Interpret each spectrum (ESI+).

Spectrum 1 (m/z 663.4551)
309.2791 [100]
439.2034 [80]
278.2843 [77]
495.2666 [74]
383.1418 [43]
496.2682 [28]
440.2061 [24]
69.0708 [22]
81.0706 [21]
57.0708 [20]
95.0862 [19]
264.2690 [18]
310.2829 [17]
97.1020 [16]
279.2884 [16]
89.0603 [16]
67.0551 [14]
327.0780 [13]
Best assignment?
Likely formula C42H63O4P ([M+H]+, ion C42H64O4P+). Retention time: 19.0 min.
Peak formulas, by exact mass: 495.2666 C30H40O4P+ (C12H24 lost); 439.2034 C26H32O4P+; 383.1418 C22H24O4P+; 327.0780 C18H16O4P+; 97.1020 C7H13+; 95.0862 C7H11+; 81.0706 C6H9+; 69.0708 C5H9+; 67.0551 C5H7+; 57.0708 C4H9+

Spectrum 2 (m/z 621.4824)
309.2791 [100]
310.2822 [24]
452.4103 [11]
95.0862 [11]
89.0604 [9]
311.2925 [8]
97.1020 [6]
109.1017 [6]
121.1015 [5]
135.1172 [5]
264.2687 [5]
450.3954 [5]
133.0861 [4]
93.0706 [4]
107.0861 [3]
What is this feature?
Low-mass fragments fit 109.1017 C8H13+, 97.1020 C7H13+, 95.0862 C7H11+, 89.0604 C4H9O2+. Retention time: 19.0 min.

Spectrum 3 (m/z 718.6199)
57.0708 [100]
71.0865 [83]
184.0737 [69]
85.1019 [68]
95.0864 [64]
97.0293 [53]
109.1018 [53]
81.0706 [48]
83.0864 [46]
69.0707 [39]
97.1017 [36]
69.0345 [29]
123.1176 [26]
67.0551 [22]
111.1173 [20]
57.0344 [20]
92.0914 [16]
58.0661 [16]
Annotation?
Low-mass fragments fit 123.1176 C9H15+, 111.1173 C8H15+, 109.1018 C8H13+, 97.1017 C7H13+, 97.0293 C5H5O2+, 95.0864 C7H11+, 85.1019 C6H13+, 83.0864 C6H11+, 81.0706 C6H9+, 71.0865 C5H11+, 69.0707 C5H9+, 69.0345 C4H5O+, 67.0551 C5H7+, 58.0661 C3H8N+, 57.0344 C3H5O+. Retention time: 19.0 min.

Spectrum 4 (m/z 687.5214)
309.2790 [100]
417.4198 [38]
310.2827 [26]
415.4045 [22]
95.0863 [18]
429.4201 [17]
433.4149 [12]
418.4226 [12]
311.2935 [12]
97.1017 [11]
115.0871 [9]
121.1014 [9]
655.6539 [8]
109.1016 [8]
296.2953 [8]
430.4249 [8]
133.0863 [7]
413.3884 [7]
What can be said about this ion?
Low-mass fragments fit 133.0863 C6H13O3+, 115.0871 C5H11N2O+, 109.1016 C8H13+, 97.1017 C7H13+, 95.0863 C7H11+. Retention time: 19.1 min.

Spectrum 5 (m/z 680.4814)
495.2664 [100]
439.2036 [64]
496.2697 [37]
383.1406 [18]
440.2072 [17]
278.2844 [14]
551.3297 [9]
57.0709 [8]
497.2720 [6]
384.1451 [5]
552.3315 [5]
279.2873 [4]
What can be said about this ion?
Best ion formula, uncertain: C42H67NO4P+. This ion alone may not settle the call. Retention time: 19.1 min.
Peak formulas, by exact mass: 551.3297 C34H48O4P+ (C8H19N lost); 495.2664 C30H40O4P+ (C12H27N lost); 439.2036 C26H32O4P+; 383.1406 C22H24O4P+; 278.2844 C19H36N+; 57.0709 C4H9+

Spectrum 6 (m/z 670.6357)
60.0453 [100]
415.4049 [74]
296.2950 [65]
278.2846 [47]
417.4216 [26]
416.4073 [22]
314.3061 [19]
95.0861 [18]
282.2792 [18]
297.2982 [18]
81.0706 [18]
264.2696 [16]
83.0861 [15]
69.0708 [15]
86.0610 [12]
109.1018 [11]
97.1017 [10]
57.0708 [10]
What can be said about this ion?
Probably Cer 41:0;O4, C41H83NO5, as [M+H]+. Retention time: 19.1 min.
Peak formulas, by exact mass: 314.3061 C19H40NO2+; 296.2950 C19H38NO+; 282.2792 C18H36NO+; 278.2846 C19H36N+; 264.2696 C18H34N+; 109.1018 C8H13+; 97.1017 C7H13+; 95.0861 C7H11+; 86.0610 C4H8NO+; 83.0861 C6H11+; 81.0706 C6H9+; 69.0708 C5H9+; 60.0453 C2H6NO+; 57.0708 C4H9+

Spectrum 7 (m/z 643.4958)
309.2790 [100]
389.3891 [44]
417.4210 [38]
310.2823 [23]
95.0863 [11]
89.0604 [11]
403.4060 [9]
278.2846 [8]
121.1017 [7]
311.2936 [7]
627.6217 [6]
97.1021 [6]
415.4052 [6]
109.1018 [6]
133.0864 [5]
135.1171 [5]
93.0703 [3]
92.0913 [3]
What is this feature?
Low-mass fragments fit 109.1018 C8H13+, 97.1021 C7H13+, 95.0863 C7H11+, 89.0604 C4H9O2+. Retention time: 19.1 min.

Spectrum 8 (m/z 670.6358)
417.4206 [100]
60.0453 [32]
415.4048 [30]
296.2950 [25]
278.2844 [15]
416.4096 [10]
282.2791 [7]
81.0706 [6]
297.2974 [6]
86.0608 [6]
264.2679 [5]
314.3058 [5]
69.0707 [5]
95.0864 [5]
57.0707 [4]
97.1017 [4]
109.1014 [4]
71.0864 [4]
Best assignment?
Best ion formula, uncertain: C41H84NO5+. Retention time: 19.1 min.
Peak formulas, by exact mass: 314.3058 C19H40NO2+; 296.2950 C19H38NO+; 282.2791 C18H36NO+; 278.2844 C19H36N+; 109.1014 C8H13+; 97.1017 C7H13+; 95.0864 C7H11+; 86.0608 C4H8NO+; 81.0706 C6H9+; 69.0707 C5H9+; 60.0453 C2H6NO+; 57.0707 C4H9+

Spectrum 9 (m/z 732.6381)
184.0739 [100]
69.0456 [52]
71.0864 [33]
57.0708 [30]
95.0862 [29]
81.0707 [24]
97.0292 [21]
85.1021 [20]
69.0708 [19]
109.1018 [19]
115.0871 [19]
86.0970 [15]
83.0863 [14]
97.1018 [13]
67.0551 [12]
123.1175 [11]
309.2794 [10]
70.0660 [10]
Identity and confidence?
Low-mass fragments fit 123.1175 C9H15+, 115.0871 C5H11N2O+, 109.1018 C8H13+, 97.1018 C7H13+, 97.0292 C5H5O2+, 95.0862 C7H11+, 86.0970 C5H12N+, 85.1021 C6H13+, 83.0863 C6H11+, 81.0707 C6H9+, 71.0864 C5H11+, 70.0660 C4H8N+, 69.0708 C5H9+, 69.0456 C3H5N2+, 67.0551 C5H7+. Retention time: 19.1 min.

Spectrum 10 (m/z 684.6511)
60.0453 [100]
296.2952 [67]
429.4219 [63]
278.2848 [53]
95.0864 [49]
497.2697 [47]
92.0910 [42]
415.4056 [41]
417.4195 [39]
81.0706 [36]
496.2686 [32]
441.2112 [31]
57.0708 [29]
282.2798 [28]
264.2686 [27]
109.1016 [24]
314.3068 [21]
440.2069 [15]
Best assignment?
Tentatively the lipid Cer 42:0;O4 (C42H85NO5, [M+H]+). Retention time: 19.1 min.
Peak formulas, by exact mass: 314.3068 C19H40NO2+; 296.2952 C19H38NO+; 282.2798 C18H36NO+; 278.2848 C19H36N+; 264.2686 C18H34N+; 109.1016 C8H13+; 95.0864 C7H11+; 81.0706 C6H9+; 60.0453 C2H6NO+; 57.0708 C4H9+

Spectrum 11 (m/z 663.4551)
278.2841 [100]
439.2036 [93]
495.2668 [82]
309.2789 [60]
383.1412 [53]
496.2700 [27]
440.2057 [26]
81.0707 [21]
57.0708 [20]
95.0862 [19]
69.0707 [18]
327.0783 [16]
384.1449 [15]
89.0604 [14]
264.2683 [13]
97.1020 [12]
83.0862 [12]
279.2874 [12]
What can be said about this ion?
Best ion formula, uncertain: C42H64O4P+. Retention time: 19.1 min.
Peak formulas, by exact mass: 495.2668 C30H40O4P+ (C12H24 lost); 439.2036 C26H32O4P+; 383.1412 C22H24O4P+; 327.0783 C18H16O4P+; 97.1020 C7H13+; 95.0862 C7H11+; 83.0862 C6H11+; 81.0707 C6H9+; 69.0707 C5H9+; 57.0708 C4H9+
Candidates for C42H63O4P [M+H]+, with the chance of each: Tris(2,4-di-tert-butylphenyl)phosphate, CC(C)(C)c1ccc(OP(=O)(Oc2ccc(C(C)(C)C)cc2C(C)(C)C)Oc2ccc(C(C)(C)C)cc2C(C)(C)C)c(C(C)(C)C)c1 (0.15); something else (0.85)

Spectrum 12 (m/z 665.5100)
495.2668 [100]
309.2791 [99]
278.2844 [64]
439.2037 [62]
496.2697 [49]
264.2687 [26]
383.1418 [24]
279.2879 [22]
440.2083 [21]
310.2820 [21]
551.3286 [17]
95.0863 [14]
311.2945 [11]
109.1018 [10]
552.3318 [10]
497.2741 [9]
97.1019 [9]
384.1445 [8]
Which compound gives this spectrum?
Low-mass fragments fit 109.1018 C8H13+, 97.1019 C7H13+, 95.0863 C7H11+. Retention time: 19.1 min.

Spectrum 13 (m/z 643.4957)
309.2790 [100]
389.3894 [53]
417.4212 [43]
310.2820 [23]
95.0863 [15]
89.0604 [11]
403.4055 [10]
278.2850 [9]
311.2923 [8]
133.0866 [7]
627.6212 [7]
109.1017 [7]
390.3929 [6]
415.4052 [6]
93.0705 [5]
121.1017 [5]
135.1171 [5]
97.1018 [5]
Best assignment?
Low-mass fragments fit 133.0866 C6H13O3+, 109.1017 C8H13+, 95.0863 C7H11+, 93.0705 C7H9+, 89.0604 C4H9O2+. Retention time: 19.1 min.

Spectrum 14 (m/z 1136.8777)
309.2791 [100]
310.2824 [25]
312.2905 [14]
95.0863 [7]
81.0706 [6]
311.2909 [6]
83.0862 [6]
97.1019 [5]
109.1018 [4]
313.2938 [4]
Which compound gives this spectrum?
Low-mass fragments fit 95.0863 C7H11+, 83.0862 C6H11+, 81.0706 C6H9+. Retention time: 19.1 min.

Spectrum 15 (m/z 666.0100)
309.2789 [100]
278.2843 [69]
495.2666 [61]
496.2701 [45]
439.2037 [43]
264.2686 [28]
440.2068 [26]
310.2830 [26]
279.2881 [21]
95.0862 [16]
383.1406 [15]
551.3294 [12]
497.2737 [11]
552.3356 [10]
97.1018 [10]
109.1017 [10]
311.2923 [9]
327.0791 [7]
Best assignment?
Low-mass fragments fit 109.1017 C8H13+, 97.1018 C7H13+, 95.0862 C7H11+. Retention time: 19.1 min.

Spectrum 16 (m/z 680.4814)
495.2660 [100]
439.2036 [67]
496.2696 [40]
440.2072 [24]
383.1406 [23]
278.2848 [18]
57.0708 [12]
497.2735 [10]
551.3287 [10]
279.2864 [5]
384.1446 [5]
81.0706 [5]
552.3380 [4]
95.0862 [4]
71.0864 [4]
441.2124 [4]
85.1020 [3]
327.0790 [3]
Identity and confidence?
Best ion formula, uncertain: C42H67NO4P+. This ion alone may not settle the call. Retention time: 19.1 min.
Peak formulas, by exact mass: 551.3287 C34H48O4P+ (C8H19N lost); 495.2660 C30H40O4P+ (C12H27N lost); 439.2036 C26H32O4P+; 383.1406 C22H24O4P+; 278.2848 C19H36N+; 81.0706 C6H9+; 57.0708 C4H9+

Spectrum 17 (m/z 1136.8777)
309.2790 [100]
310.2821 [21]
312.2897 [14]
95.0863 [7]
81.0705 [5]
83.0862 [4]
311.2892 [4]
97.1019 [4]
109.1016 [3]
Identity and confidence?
Low-mass fragments fit 95.0863 C7H11+, 81.0705 C6H9+. Retention time: 19.1 min.

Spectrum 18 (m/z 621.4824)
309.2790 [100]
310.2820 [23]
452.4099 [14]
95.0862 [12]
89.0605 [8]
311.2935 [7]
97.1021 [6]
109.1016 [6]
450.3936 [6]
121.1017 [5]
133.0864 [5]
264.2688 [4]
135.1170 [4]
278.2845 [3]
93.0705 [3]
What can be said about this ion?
Low-mass fragments fit 109.1016 C8H13+, 97.1021 C7H13+, 95.0862 C7H11+, 89.0605 C4H9O2+. Retention time: 19.1 min.

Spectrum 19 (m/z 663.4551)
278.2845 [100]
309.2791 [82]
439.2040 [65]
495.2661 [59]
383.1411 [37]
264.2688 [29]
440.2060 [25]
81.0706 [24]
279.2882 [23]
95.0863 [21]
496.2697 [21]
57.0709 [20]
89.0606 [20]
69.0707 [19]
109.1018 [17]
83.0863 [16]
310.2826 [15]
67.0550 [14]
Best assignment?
Best ion formula, uncertain: C42H64O4P+. A better scan would help confirm this. Retention time: 19.2 min.

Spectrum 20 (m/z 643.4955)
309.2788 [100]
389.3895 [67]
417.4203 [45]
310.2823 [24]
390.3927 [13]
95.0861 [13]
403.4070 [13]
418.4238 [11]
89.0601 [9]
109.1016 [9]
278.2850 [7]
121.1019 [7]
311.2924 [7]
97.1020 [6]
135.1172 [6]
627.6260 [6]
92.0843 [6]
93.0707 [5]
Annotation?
Low-mass fragments fit 109.1016 C8H13+, 97.1020 C7H13+, 95.0861 C7H11+, 93.0707 C7H9+, 89.0601 C4H9O2+. Retention time: 19.2 min.

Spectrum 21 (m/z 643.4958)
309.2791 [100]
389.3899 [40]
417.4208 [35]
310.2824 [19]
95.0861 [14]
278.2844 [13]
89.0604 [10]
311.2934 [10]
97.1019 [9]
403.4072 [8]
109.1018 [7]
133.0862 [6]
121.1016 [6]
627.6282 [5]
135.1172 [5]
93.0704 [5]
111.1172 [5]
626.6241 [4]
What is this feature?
Low-mass fragments fit 109.1018 C8H13+, 97.1019 C7H13+, 95.0861 C7H11+, 89.0604 C4H9O2+. Retention time: 19.2 min.

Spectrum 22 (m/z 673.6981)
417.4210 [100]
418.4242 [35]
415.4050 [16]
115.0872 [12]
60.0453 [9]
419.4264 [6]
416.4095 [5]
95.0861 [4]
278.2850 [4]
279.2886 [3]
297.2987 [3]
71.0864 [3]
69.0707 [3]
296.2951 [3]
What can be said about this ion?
Low-mass fragments fit 115.0872 C5H11N2O+, 60.0453 C2H6NO+. Retention time: 19.2 min.

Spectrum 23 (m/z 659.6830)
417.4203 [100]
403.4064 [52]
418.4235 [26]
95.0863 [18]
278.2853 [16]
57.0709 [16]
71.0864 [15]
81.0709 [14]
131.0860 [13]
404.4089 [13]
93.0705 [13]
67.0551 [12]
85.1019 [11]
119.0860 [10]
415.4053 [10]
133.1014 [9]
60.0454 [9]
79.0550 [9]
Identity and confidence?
Candidate ion formulas, none certain: C44H87N2O+ (score 0.28, explains 77%). Low-mass fragments fit 133.1014 C10H13+, 131.0860 C10H11+, 119.0860 C9H11+, 95.0863 C7H11+, 93.0705 C7H9+, 85.1019 C6H13+, 81.0709 C6H9+, 79.0550 C6H7+, 71.0864 C5H11+, 67.0551 C5H7+. Retention time: 19.2 min.

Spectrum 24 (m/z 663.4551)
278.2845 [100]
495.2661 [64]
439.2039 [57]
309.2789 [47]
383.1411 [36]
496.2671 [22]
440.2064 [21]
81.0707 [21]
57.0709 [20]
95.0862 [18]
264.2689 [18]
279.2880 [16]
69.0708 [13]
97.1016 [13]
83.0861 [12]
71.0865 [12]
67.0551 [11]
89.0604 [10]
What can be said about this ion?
Best ion formula, uncertain: C42H64O4P+. A better scan would help confirm this. Retention time: 19.2 min.
Peak formulas, by exact mass: 495.2661 C30H40O4P+ (C12H24 lost); 439.2039 C26H32O4P+; 383.1411 C22H24O4P+; 97.1016 C7H13+; 95.0862 C7H11+; 83.0861 C6H11+; 81.0707 C6H9+; 71.0865 C5H11+; 69.0708 C5H9+; 67.0551 C5H7+; 57.0709 C4H9+
Candidates for C42H63O4P [M+H]+, with the chance of each: Tris(2,4-di-tert-butylphenyl)phosphate, CC(C)(C)c1ccc(OP(=O)(Oc2ccc(C(C)(C)C)cc2C(C)(C)C)Oc2ccc(C(C)(C)C)cc2C(C)(C)C)c(C(C)(C)C)c1 (0.11); something else (0.89)

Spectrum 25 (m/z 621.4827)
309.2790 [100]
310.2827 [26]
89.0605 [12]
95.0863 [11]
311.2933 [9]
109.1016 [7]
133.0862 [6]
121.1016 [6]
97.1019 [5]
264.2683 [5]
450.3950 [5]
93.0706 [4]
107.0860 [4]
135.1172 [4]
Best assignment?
Low-mass fragments fit 109.1016 C8H13+, 97.1019 C7H13+, 95.0863 C7H11+, 89.0605 C4H9O2+. Retention time: 19.2 min.

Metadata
Organism: Theonella swinhoei
Mass spectrometer: Q Exactive
Preparation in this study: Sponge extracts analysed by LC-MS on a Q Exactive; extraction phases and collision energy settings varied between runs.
Extract: 1-phase extraction
Data set: Theonella swinhoei (white chemotype)
